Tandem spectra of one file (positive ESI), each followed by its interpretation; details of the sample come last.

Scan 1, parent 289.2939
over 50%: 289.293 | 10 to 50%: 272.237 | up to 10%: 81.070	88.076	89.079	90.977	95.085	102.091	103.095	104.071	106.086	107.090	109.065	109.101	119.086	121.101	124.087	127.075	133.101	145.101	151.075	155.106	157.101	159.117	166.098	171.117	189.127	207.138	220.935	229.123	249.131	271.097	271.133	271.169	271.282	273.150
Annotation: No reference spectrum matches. Formula: undetermined. Fragments with one fitting formula: 88.076 C4H10NO+, 81.070 C6H9+. RT = 9.3 min

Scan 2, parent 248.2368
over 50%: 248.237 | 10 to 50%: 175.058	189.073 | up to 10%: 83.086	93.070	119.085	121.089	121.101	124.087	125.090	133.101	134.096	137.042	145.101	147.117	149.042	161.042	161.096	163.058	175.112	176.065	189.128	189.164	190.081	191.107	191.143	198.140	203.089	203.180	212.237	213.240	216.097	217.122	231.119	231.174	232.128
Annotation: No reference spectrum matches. Formula: undetermined. Fragments with one fitting formula: 147.117 C11H15+, 134.096 C9H12N+, 121.101 C9H13+, 83.086 C6H11+. RT = 9.1 min

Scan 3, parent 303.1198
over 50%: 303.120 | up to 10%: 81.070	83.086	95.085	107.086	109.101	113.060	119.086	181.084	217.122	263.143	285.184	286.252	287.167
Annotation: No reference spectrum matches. Formula: undetermined. Fragments with one fitting formula: 119.086 C9H11+, 109.101 C8H13+, 107.086 C8H11+, 95.085 C7H11+, 83.086 C6H11+, 81.070 C6H9+. RT = 9.4 min

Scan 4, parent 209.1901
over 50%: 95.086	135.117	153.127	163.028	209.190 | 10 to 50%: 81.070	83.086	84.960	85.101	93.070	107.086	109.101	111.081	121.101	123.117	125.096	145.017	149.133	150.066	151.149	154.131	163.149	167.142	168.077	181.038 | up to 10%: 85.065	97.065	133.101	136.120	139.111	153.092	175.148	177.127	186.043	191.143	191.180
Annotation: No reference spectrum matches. Formula: undetermined. Fragments with one fitting formula: 163.149 C12H19+, 151.149 C11H19+, 149.133 C11H17+, 135.117 C10H15+, 123.117 C9H15+, 121.101 C9H13+, 109.101 C8H13+, 107.086 C8H11+, 95.086 C7H11+, 93.070 C7H9+, 85.101 C6H13+, 83.086 C6H11+, 81.070 C6H9+. RT = 9.5 min

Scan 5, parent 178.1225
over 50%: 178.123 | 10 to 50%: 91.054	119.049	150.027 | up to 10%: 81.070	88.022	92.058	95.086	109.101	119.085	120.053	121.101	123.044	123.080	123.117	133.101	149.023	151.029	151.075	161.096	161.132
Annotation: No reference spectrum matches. Formula: undetermined. Fragments with one fitting formula: 91.054 C7H7+. RT = 9.2 min

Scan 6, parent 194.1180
over 50%: 135.044	194.117 | up to 10%: 79.054	81.070	89.060	93.070	95.086	107.049	107.086	109.101	111.080	119.085	121.101	125.096	133.101	135.080	135.117	136.047	139.076	149.060	149.132	153.091	159.117	166.159	177.127
Annotation: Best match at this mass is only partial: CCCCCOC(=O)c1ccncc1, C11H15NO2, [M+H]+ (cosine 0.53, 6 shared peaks). Formula: undetermined. Fragments with one fitting formula: 135.117 C10H15+, 121.101 C9H13+, 109.101 C8H13+, 107.086 C8H11+, 95.086 C7H11+, 93.070 C7H9+, 81.070 C6H9+. RT = 9.2 min

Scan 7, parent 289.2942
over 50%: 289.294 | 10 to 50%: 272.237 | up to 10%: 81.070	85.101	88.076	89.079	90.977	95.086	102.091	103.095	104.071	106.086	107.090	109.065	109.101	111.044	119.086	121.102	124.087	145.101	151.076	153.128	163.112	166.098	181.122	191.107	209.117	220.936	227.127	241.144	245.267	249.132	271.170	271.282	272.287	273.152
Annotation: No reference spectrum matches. Formula: undetermined. Fragments with one fitting formula: 88.076 C4H10NO+, 85.101 C6H13+, 81.070 C6H9+. RT = 9.2 min

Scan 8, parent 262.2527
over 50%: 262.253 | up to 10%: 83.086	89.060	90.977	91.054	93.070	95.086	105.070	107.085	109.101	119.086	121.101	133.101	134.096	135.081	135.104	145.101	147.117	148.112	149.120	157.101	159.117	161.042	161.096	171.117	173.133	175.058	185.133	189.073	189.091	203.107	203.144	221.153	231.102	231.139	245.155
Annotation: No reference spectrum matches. Formula: undetermined. Fragments with one fitting formula: 148.112 C10H14N+, 134.096 C9H12N+, 121.101 C9H13+, 119.086 C9H11+, 109.101 C8H13+, 107.085 C8H11+, 105.070 C8H9+, 95.086 C7H11+, 93.070 C7H9+, 91.054 C7H7+, 83.086 C6H11+. RT = 9.3 min

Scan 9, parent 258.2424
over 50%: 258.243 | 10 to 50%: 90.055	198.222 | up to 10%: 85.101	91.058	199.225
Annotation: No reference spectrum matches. Formula: undetermined. Fragments with one fitting formula: 90.055 C3H8NO2+. RT = 9.2 min

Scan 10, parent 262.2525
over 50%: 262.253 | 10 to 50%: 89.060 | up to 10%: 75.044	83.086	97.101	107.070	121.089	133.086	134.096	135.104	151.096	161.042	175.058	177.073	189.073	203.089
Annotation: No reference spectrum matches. Formula: undetermined. Fragments with one fitting formula: 83.086 C6H11+. RT = 9.5 min

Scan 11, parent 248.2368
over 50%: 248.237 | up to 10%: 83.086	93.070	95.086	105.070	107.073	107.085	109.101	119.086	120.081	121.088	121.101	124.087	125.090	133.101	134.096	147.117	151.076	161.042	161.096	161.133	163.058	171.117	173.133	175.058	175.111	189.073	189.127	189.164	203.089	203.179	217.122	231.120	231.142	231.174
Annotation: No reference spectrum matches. Formula: undetermined. Fragments with one fitting formula: 161.133 C12H17+, 147.117 C11H15+, 133.101 C10H13+, 121.101 C9H13+, 120.081 C8H10N+, 119.086 C9H11+, 109.101 C8H13+, 107.085 C8H11+, 105.070 C8H9+, 95.086 C7H11+, 93.070 C7H9+, 83.086 C6H11+. RT = 9.2 min

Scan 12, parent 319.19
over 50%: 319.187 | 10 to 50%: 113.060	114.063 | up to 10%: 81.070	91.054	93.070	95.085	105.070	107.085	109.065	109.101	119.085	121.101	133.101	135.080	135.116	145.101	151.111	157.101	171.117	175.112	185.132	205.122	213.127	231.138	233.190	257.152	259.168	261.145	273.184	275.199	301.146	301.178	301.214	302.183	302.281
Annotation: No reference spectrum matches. Formula: undetermined. Fragments with one fitting formula: 157.101 C12H13+, 119.085 C9H11+, 107.085 C8H11+, 105.070 C8H9+, 95.085 C7H11+, 93.070 C7H9+, 91.054 C7H7+, 81.070 C6H9+. RT = 9.2 min

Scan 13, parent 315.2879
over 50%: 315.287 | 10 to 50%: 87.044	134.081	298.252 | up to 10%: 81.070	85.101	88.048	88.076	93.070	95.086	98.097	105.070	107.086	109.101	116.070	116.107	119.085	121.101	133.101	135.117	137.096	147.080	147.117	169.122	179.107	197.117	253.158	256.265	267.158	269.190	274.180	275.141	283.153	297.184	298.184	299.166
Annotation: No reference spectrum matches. Formula: undetermined. Fragments with one fitting formula: 109.101 C8H13+, 98.097 C6H12N+, 95.086 C7H11+, 87.044 C4H7O2+, 81.070 C6H9+. RT = 9.4 min

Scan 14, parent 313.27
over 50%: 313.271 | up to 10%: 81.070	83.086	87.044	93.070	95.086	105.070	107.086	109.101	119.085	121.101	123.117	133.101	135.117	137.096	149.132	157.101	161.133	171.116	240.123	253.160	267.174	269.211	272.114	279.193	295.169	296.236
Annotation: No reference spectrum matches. Formula: undetermined. Fragments with one fitting formula: 123.117 C9H15+, 109.101 C8H13+, 107.086 C8H11+, 95.086 C7H11+, 93.070 C7H9+, 87.044 C4H7O2+, 83.086 C6H11+, 81.070 C6H9+. RT = 9.1 min

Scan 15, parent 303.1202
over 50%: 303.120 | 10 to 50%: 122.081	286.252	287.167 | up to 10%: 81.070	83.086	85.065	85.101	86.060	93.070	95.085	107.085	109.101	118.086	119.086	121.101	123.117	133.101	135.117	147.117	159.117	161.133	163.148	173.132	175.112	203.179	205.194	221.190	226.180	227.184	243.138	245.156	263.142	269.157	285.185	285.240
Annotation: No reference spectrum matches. Formula: undetermined. Fragments with one fitting formula: 163.148 C12H19+, 161.133 C12H17+, 159.117 C12H15+, 147.117 C11H15+, 135.117 C10H15+, 133.101 C10H13+, 122.081 C4H12NO3+, 121.101 C9H13+, 119.086 C9H11+, 118.086 C5H12NO2+, 109.101 C8H13+, 95.085 C7H11+, 93.070 C7H9+, 86.060 C4H8NO+, 85.101 C6H13+, 83.086 C6H11+, 81.070 C6H9+. RT = 9.2 min

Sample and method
Source given for the study: environmental samples
Instrument: Q Exactive
Preparation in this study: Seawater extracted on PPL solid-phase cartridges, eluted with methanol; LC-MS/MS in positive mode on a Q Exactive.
Extract: PPL solid-phase extraction
Material: seawater dissolved organic matter
Method: positive mode
Dataset: Marine DOM Hawaii K-Bay Survey
